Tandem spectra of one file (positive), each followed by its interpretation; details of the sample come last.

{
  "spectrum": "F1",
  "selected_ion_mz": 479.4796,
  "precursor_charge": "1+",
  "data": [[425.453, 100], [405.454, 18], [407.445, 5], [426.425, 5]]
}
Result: Tentative composition C32H63O2+. This scan alone may not settle the call. Elutes at 4038 s.

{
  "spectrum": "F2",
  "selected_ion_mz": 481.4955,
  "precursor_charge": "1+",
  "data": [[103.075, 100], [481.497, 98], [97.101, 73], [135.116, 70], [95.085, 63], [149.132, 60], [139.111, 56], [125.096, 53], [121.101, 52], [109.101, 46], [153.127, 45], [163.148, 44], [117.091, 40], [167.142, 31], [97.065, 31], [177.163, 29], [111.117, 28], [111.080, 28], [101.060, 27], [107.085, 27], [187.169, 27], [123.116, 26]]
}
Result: Tentatively Methyl hentriacontanoate, CCCCCCCCCCCCCCCCCCCCCCCCCCCCCCC(=O)OC or a related isomer (C32H64O2, [M+H]+). Elutes at 4056 s.
Peak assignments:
  481.497 C32H65O2+ (precursor)
  187.169 C11H23O2+
  177.163 C13H21+
  167.142 C11H19O+
  163.148 C12H19+
  153.127 C10H17O+
  149.132 C11H17+
  139.111 C9H15O+
  135.116 C10H15+
  125.096 C8H13O+
  123.116 C9H15+
  121.101 C9H13+
  117.091 C6H13O2+
  111.117 C8H15+
  111.080 C7H11O+
  109.101 C8H13+
  107.085 C8H11+
  103.075 C5H11O2+
  101.060 C5H9O2+
  97.101 C7H13+
  97.065 C6H9O+
  95.085 C7H11+
Candidates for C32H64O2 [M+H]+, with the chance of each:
  Methyl hentriacontanoate, CCCCCCCCCCCCCCCCCCCCCCCCCCCCCCC(=O)OC (21%)
  ethyl triacontanoate, CCCCCCCCCCCCCCCCCCCCCCCCCCCCCC(=O)OCC (5%)
  hexyl hexacosanoate, CCCCCCCCCCCCCCCCCCCCCCCCCC(=O)OCCCCCC (4%)
  something else (70%)

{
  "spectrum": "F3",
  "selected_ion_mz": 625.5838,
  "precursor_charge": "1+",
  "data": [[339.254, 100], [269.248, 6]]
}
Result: Tentative composition C38H77N2O4+. Another ion of the same compound would help confirm this. Elutes at 4023 s.

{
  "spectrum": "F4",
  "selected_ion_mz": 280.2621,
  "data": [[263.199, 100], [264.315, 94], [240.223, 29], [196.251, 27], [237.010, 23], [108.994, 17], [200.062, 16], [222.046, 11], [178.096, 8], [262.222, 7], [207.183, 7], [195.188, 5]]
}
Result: The ion is C18H34NO+. This scan alone may not settle the call. Much of the strong signal is not assigned to this ion. Elutes at 4035 s.

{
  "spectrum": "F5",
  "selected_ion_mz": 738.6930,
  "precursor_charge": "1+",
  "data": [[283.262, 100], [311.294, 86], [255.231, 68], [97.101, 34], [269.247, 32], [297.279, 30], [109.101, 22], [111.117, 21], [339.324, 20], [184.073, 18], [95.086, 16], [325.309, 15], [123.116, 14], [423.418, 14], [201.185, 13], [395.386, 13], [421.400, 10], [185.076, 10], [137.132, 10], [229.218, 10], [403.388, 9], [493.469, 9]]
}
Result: Ion C46H92NO5+, likely [M+NH4]+ of C46H88O5; structure open. Elutes at 4007 s.
Peak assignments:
  423.418 C28H55O2+
  395.386 C26H51O2+
  339.324 C22H43O2+
  325.309 C21H41O2+
  311.294 C20H39O2+
  297.279 C19H37O2+
  283.262 C18H35O2+
  269.247 C17H33O2+
  255.231 C16H31O2+
  201.185 C12H25O2+
  184.073 C9H12O4+•
  137.132 C10H17+
  123.116 C9H15+
  111.117 C8H15+
  109.101 C8H13+
  97.101 C7H13+
  95.086 C7H11+

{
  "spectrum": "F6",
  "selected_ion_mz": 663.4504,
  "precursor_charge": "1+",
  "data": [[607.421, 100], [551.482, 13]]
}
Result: The ion is C42H64O4P+. This scan alone may not settle the call. Much of the strong signal is not assigned to this ion. Elutes at 4089 s.

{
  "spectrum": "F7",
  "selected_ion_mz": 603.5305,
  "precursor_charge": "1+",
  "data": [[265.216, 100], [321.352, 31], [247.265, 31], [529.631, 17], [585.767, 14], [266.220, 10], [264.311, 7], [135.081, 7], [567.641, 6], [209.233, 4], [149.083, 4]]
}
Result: The ion is C39H71O4+. This scan alone may not settle the call. Elutes at 4034 s.

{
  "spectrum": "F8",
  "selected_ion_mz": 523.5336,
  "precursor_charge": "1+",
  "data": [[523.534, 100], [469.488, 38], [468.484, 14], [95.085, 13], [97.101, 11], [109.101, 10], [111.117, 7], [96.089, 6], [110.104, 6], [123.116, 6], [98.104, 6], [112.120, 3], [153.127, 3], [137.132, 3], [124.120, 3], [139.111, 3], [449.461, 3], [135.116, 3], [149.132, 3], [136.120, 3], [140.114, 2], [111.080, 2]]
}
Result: Low-mass fragments fit 153.127 C10H17O+, 149.132 C11H17+, 139.111 C9H15O+, 137.132 C10H17+, 135.116 C10H15+, 123.116 C9H15+, 111.117 C8H15+, 111.080 C7H11O+, 109.101 C8H13+, 97.101 C7H13+, 95.085 C7H11+. No confident formula. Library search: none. Elutes at 4016 s.

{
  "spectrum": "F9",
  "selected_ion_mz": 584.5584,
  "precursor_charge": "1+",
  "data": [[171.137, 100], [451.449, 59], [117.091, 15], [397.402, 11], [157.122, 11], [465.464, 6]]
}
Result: Tentatively FAHFA 36:0, CCCCCCCCCCCCCCCCCC(=O)OC(CCCCCCCCC)CCCCCCCC(=O)O or a related isomer (C36H70O4, [M+NH4]+). This scan alone may not settle the call. Elutes at 4025 s.
Peak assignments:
  465.464 C31H61O2+
  451.449 C30H59O2+
  397.402 C26H53O2+
  171.137 C10H19O2+
  157.122 C9H17O2+
  117.091 C6H13O2+

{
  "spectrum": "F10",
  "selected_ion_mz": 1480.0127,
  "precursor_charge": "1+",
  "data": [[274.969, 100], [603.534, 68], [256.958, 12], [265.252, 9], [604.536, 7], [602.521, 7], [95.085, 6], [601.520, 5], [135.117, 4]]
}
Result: Ion C81H150NaO17P2+, likely [M+Na]+ of C81H150O17P2; structure open. Elutes at 4050 s.
Peak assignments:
  274.969 C3H10NaO9P2+
  265.252 C18H33O+
  256.958 C3H8NaO8P2+
  135.117 C10H15+
  95.085 C7H11+

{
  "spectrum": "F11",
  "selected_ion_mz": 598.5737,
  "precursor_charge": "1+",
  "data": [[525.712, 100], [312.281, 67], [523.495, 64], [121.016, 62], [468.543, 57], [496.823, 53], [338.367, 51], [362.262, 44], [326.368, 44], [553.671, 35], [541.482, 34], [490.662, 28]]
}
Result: Tentative composition C37H76NO4+. Elutes at 4077 s.

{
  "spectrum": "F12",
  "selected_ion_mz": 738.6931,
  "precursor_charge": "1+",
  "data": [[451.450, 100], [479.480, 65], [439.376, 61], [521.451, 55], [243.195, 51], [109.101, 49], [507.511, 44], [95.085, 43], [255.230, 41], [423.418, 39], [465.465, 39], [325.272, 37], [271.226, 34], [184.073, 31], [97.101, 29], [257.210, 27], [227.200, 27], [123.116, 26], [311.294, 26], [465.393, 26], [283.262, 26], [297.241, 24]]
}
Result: Formula candidates: C46H92NO5+ 0.88. If right, neutral C46H88O5, [M+NH4]+. Assuming C46H92NO5+: main product ions: 507.511 C34H67O2+, 479.480 C32H63O2+, 465.465 C31H61O2+, 451.450 C30H59O2+, 439.376 C27H51O4+, 423.418 C28H55O2+, 325.272 C20H37O3+, 311.294 C20H39O2+, 297.241 C18H33O3+, 283.262 C18H35O2+, 271.226 C16H31O3+, 257.210 C15H29O3+, 255.230 C16H31O2+, 243.195 C14H27O3+, 227.200 C14H27O2+, 123.116 C9H15+, 109.101 C8H13+, 97.101 C7H13+, 95.085 C7H11+. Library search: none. Elutes at 4071 s.

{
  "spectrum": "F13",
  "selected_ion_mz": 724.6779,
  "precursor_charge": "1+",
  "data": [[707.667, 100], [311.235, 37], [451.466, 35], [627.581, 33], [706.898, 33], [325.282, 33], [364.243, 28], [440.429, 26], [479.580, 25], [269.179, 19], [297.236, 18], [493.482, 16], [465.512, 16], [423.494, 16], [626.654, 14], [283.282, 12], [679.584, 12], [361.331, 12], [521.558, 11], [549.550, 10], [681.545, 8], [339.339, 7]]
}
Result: Tentative composition C45H90NO5+. Elutes at 4039 s.

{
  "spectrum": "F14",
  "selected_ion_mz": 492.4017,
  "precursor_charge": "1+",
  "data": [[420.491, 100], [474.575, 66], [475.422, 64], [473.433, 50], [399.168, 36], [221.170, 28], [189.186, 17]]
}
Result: Tentative composition C30H54NO4+. This scan alone may not settle the call. Elutes at 4075 s.

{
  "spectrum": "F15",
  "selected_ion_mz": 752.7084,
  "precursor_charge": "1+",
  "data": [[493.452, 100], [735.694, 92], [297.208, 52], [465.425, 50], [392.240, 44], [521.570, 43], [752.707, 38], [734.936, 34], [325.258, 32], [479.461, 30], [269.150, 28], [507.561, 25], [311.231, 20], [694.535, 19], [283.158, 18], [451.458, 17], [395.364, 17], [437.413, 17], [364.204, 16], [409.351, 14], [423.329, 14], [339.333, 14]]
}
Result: Tentative composition C47H94NO5+. This scan alone may not settle the call. Elutes at 4043 s.

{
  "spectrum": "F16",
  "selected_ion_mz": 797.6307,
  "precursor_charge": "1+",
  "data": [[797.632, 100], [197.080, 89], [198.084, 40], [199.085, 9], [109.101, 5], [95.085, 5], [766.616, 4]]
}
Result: Low-mass fragments fit 109.101 C8H13+, 95.085 C7H11+. No confident formula. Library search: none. Elutes at 4059 s.

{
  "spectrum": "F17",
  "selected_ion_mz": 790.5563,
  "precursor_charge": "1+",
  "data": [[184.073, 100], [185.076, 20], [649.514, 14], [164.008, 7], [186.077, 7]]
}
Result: Tentatively the lipid PS 36:1 (C42H80NO10P, [M+H]+). The call may need more than this one scan. Elutes at 4035 s.
Peak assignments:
  649.514 C36H74O7P+
  184.073 C5H15NO4P+

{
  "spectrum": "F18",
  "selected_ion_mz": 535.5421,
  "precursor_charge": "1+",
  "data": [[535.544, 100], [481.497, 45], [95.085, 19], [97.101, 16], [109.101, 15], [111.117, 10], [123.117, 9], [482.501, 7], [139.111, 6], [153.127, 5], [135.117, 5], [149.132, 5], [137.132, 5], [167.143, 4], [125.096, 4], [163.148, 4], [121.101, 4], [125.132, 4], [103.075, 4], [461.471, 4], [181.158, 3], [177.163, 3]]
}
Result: Formula candidates: C36H71O2+ 0.82. Assuming C36H71O2+: assigned ions: 481.497 C32H65O2+, 461.471 C32H61O+, 181.158 C12H21O+, 177.163 C13H21+, 167.143 C11H19O+, 163.148 C12H19+, 153.127 C10H17O+, 149.132 C11H17+, 139.111 C9H15O+, 137.132 C10H17+, 135.117 C10H15+, 125.132 C9H17+, 125.096 C8H13O+, 123.117 C9H15+, 121.101 C9H13+, 111.117 C8H15+, 109.101 C8H13+, 103.075 C5H11O2+, 97.101 C7H13+, 95.085 C7H11+. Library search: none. Elutes at 4053 s.

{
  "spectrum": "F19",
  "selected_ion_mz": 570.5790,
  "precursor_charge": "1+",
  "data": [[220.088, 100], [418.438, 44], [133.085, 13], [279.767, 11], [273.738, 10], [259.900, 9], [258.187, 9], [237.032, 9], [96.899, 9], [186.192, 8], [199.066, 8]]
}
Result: Tentative composition C36H76NO3+. Elutes at 4055 s.

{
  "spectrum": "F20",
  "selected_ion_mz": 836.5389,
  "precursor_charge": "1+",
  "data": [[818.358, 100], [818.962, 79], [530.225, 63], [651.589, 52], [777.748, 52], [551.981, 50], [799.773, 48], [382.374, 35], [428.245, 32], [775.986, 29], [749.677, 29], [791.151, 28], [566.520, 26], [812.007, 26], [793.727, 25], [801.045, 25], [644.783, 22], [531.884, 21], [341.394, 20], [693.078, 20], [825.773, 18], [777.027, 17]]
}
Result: The ion is C46H79NO10P+. This scan alone may not settle the call. Elutes at 4084 s.

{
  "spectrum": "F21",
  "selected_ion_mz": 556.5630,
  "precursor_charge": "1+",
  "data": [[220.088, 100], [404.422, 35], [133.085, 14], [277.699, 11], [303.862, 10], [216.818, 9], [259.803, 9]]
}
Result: Tentative composition C35H74NO3+. This scan alone may not settle the call. Elutes at 4009 s.

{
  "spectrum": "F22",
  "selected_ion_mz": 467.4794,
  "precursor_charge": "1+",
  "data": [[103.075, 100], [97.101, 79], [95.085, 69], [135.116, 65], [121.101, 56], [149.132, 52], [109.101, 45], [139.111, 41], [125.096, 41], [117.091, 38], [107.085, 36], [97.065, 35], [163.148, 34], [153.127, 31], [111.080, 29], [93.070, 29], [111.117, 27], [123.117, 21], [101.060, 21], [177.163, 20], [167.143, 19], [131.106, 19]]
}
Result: Ion C31H63O2+, likely [M+H]+ of C31H62O2; structure open. Class: Fatty Acyls. Elutes at 4008 s.
Peak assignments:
  177.163 C13H21+
  167.143 C11H19O+
  163.148 C12H19+
  153.127 C10H17O+
  149.132 C11H17+
  139.111 C9H15O+
  135.116 C10H15+
  131.106 C7H15O2+
  125.096 C8H13O+
  123.117 C9H15+
  121.101 C9H13+
  117.091 C6H13O2+
  111.117 C8H15+
  111.080 C7H11O+
  109.101 C8H13+
  107.085 C8H11+
  103.075 C5H11O2+
  101.060 C5H9O2+
  97.101 C7H13+
  97.065 C6H9O+
  95.085 C7H11+
  93.070 C7H9+
Candidates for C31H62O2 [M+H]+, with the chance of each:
  Methyl triacontanoate, CCCCCCCCCCCCCCCCCCCCCCCCCCCCCC(=O)OC (12%)
  something else (88%)

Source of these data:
Organism or sample type: Mus musculus
MS platform: LTQ Orbitrap Velos
Study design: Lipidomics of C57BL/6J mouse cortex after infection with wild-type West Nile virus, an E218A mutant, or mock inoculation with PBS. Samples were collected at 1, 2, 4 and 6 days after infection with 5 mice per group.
Strain: C57BL/6J
Time: 6 days
Method: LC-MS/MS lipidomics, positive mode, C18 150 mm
Extract: MPLEx chloroform/methanol, lipid phase
Material: brain cortex
Treatment: wild-type West Nile virus
Title: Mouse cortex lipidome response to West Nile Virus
